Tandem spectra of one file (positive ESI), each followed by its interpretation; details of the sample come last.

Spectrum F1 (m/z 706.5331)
114.136(0.10)
142.089(0.12)
165.002(0.10)
190.907(0.10)
193.116(0.10)
284.815(0.17)
307.856(0.11)
313.279(0.18)
327.236(0.10) C22H31O2+
342.185(0.10)
379.280(0.15)
395.211(0.10)
398.201(0.10)
406.324(0.14)
419.259(0.12) C21H40O6P+
433.362(0.11)
441.138(0.11)
564.499(0.17) C35H66NO4+
565.516(1.00) C36H69O4+
566.517(0.51) C35H68NO4+
567.519(0.10)
613.600(0.11)
Call: A weak lead: PE 33:0, C38H76NO8P, [M+H]+. Estimated probability 0.57. Eluted at 11.1 min.

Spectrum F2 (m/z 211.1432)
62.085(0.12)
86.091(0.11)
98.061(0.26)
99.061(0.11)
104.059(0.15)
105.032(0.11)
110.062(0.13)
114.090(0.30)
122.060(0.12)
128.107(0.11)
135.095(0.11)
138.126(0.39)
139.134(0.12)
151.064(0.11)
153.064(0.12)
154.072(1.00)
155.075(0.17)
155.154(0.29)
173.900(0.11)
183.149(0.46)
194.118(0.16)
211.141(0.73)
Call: Precursor loses NH3 to 194.118, CO to 183.149. Ranked ion formulas (unconfirmed): C11H19N2O2+ (76% of fragment height). If right, neutral C11H18N2O2, [M+H]+. If C11H19N2O2+: fragments: 194.118 C11H16NO2+, 183.149 C10H19N2O+, 155.154 C9H19N2+, 153.064 C7H9N2O2+, 138.126 C9H16N+, 128.107 C7H14NO+, 122.060 C7H8NO+, 114.090 C6H12NO+, 105.032 C7H5O+, 98.061 C5H8NO+. Eluted at 13.4 min.

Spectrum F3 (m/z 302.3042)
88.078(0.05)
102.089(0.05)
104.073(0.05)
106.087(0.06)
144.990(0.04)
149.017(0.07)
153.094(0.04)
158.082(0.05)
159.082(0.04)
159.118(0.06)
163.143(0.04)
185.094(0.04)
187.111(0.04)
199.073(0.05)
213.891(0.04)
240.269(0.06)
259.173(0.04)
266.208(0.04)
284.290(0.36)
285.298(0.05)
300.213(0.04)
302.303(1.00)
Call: Ion formula probably C18H40NO2+. Eluted at 2.2 min.

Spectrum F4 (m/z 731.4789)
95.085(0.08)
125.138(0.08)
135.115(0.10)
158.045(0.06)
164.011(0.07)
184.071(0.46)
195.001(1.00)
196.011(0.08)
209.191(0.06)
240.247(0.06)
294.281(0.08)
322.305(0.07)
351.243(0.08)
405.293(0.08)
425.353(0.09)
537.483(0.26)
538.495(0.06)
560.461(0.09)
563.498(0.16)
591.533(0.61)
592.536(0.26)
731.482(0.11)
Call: No confident match or formula. Eluted at 2.9 min.

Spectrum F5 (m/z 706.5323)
95.927(0.09)
109.102(0.14) C8H13+
111.115(0.11)
123.117(0.09) C9H15+
235.234(0.10)
240.239(0.09)
282.279(0.11) C18H36NO+
327.233(0.10)
327.288(0.12) C20H39O3+
333.043(0.11)
351.249(0.15)
377.266(0.12) C23H37O4+
378.335(0.14) C24H44NO2+
379.288(0.12)
407.244(0.18)
537.485(0.28)
562.236(0.09)
563.500(0.31)
564.499(0.11) C35H66NO4+
565.514(1.00)
566.520(0.38)
567.525(0.29)
Call: Ion formula probably C38H77NO8P+. Estimated probability 0.57. Eluted at 6.9 min.

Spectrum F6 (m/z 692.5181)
95.084(0.12)
109.102(0.11) C8H13+
165.165(0.07) C12H21+
191.113(0.08)
225.218(0.08)
239.232(0.13)
268.270(0.07)
282.301(0.07)
296.296(0.16) C19H38NO+
311.262(0.07)
321.141(0.07)
351.246(0.11)
363.261(0.08)
365.260(0.10)
395.235(0.08)
418.373(0.08)
432.406(0.07) C25H54NO4+
549.479(0.11)
551.502(1.00) C35H67O4+
552.503(0.34)
553.508(0.20)
689.535(0.12)
Call: Likely the lipid PE 32:0 (C37H74NO8P, [M+H]+). Estimated probability 0.74. Eluted at 3.0 min.

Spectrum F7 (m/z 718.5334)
109.100(0.09) C8H13+
119.103(0.06)
121.105(0.05)
135.116(0.06) C10H15+
184.072(1.00) C5H15NO4P+
195.008(0.07)
233.129(0.05) C11H22O3P+
314.084(0.05)
317.082(0.07)
327.227(0.06)
351.245(0.06)
351.258(0.07)
373.246(0.06)
381.313(0.05)
413.269(0.09) C19H42O7P+
432.373(0.05)
549.487(0.09) C35H65O4+
575.503(0.05) C37H67O4+
577.518(0.71) C37H69O4+
578.519(0.27)
579.525(0.08)
715.527(0.05)
Call: Ion formula probably C39H77NO8P+. Class: Glycerophospholipids. Estimated probability 0.90. Eluted at 2.9 min.

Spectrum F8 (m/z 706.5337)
100.090(0.07)
109.101(0.10) C8H13+
123.117(0.09) C9H15+
127.148(0.06) C9H19+
151.152(0.07)
184.070(0.08)
239.237(0.06) C16H31O+
282.277(0.09) C18H36NO+
284.818(0.14)
296.300(0.08)
317.199(0.06)
328.283(0.06) C19H38NO3+
421.334(0.06)
436.346(0.07)
537.338(0.06)
537.486(0.54)
538.492(0.19) C37H64NO+
563.502(0.19)
564.499(0.06) C35H66NO4+
565.517(1.00) C36H69O4+
566.517(0.55) C35H68NO4+
567.525(0.15)
Call: Ion formula probably C38H77NO8P+. Class: Glycerophospholipids. Estimated probability 0.79. Eluted at 3.0 min.

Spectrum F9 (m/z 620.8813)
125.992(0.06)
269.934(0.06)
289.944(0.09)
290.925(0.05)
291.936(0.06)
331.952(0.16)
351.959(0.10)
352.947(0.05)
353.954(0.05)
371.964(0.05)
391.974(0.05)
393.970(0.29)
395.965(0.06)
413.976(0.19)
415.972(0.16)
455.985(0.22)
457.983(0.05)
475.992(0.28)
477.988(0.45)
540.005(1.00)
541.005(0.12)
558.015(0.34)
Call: Likely inorganic or metal-containing ion. Estimated probability 0.80. Eluted at 5.8 min.

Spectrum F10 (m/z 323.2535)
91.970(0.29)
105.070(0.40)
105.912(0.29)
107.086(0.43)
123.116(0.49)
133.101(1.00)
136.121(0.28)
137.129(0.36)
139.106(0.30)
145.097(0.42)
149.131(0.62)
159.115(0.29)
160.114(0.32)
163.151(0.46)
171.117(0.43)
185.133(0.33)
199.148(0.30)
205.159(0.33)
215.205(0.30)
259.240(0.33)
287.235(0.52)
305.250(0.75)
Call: Precursor loses 2 H2O to 287.235, CH2O2 + H2O to 259.240. Eluted at 2.6 min.

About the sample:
Acquired on: maXis
Run type: blank
Title: Cave Bacteria Metabolic Profiling
